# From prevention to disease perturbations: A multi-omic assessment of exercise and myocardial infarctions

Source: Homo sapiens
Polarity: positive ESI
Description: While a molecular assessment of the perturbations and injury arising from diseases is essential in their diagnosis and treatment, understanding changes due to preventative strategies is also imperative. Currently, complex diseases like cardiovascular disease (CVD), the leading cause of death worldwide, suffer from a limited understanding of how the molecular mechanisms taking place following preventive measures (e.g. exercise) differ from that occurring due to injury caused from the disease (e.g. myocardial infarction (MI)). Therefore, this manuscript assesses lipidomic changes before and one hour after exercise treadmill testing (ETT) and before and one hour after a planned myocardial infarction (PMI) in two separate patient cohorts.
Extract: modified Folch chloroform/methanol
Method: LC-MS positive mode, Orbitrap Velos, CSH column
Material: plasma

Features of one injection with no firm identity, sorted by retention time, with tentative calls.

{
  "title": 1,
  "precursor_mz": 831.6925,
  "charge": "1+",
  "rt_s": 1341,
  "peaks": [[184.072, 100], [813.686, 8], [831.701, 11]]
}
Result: Ion formula probably C47H96N2O7P+.

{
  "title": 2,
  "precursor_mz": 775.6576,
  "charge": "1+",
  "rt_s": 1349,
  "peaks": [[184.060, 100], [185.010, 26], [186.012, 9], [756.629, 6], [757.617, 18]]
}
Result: Ion formula probably C44H90N2O6P+. What was isolated is the M+2 isotope of that ion.

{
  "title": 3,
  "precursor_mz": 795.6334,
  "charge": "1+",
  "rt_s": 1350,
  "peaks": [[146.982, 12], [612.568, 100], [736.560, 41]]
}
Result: Ion C44H89N2NaO6P+, likely [M+Na]+ of C44H89N2O6P; structure open.
Assigned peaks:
736.560: C41H80NNaO6P+ loss of C3H9N
612.568: C39H75NNaO2+
146.982: C2H5NaO4P+

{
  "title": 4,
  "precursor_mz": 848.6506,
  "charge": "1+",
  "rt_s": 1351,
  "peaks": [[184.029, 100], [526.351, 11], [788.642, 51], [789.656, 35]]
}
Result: Ion formula probably C50H91NO7P+. A better scan would help confirm this.
Assigned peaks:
184.029: C8H9O3P+•

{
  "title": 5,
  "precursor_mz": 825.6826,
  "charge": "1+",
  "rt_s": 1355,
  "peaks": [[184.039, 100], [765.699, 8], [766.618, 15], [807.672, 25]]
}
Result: Likely the lipid SM 43:3;O2 (C48H93N2O6P, [M+H]+). A better scan would help confirm this.
Assigned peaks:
807.672: C48H92N2O5P+ loss of H2O
184.039: C11H6NO2+

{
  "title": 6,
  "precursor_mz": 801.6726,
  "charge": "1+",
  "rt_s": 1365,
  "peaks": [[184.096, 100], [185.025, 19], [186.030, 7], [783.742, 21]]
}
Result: A weak lead: SM 41:2;O2, C46H91N2O6P, [M+H]+. What was isolated is the M+2 isotope of that ion.

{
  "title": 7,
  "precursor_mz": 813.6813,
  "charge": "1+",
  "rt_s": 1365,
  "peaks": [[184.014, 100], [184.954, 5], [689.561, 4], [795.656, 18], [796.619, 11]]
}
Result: Ion formula probably C47H94N2O6P+. A better scan would help confirm this.

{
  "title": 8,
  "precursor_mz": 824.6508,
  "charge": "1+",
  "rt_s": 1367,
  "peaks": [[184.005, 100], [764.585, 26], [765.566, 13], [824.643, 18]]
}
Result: Ion formula probably C48H91NO7P+. A better scan would help confirm this.

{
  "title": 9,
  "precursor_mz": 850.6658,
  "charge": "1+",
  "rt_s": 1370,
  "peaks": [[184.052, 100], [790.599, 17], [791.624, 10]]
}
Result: Likely the lipid PC O-42:5 (C50H92NO7P, [M+H]+). A better scan would help confirm this.

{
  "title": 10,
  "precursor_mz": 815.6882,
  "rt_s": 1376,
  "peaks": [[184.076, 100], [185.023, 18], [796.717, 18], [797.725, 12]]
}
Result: Likely the lipid SM 42:2;O2 (C47H93N2O6P, [M+H]+). What was isolated is the M+2 isotope of that ion.

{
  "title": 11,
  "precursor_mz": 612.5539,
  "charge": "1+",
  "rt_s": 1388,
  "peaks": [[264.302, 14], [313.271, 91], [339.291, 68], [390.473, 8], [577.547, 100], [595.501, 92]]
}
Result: Ion formula probably C37H74NO5+. A better scan would help confirm this.

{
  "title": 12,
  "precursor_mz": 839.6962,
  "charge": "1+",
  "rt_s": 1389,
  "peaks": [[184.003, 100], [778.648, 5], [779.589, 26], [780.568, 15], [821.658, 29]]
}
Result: Ion formula probably C49H96N2O6P+. A better scan would help confirm this.

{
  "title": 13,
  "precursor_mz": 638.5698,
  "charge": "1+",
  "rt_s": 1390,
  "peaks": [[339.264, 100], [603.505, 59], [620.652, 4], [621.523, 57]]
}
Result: Ion formula probably C39H76NO5+. A better scan would help confirm this. Some main peaks are unassigned, so the spectrum may be mixed.

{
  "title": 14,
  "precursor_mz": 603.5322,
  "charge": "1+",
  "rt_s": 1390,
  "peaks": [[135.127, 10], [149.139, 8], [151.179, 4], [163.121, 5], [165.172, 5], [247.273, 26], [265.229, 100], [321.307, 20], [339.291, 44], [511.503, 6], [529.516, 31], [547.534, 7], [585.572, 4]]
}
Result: Ion formula probably C39H71O4+.

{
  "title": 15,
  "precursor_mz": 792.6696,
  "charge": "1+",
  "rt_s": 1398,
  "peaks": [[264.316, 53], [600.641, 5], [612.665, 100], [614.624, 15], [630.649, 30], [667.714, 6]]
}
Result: Composition C48H90NO7+; not identified further. A better scan would help confirm this.

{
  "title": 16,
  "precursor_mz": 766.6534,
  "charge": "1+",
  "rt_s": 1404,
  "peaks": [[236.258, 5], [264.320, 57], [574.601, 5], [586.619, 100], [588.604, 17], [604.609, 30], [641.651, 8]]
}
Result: Composition C46H88NO7+; not identified further. A better scan would help confirm this.

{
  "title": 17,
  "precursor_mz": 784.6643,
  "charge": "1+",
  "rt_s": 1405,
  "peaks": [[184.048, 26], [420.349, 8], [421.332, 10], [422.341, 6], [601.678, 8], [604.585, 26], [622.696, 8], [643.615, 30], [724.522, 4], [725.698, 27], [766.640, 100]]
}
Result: Ion formula probably C46H90NO8+. Some main peaks are unassigned, so the spectrum may be mixed.

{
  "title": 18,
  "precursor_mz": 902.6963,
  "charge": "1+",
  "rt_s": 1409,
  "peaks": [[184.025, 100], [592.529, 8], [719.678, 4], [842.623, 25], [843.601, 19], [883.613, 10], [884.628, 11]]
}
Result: Ion formula probably C52H98NNaO7P+. Another ion of the same compound would help confirm this.

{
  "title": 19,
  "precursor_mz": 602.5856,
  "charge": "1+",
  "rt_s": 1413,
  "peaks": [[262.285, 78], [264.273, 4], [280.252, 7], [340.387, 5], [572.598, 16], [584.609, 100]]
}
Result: Ion formula probably C40H76NO2+. A better scan would help confirm this. Some main peaks are unassigned, so the spectrum may be mixed.
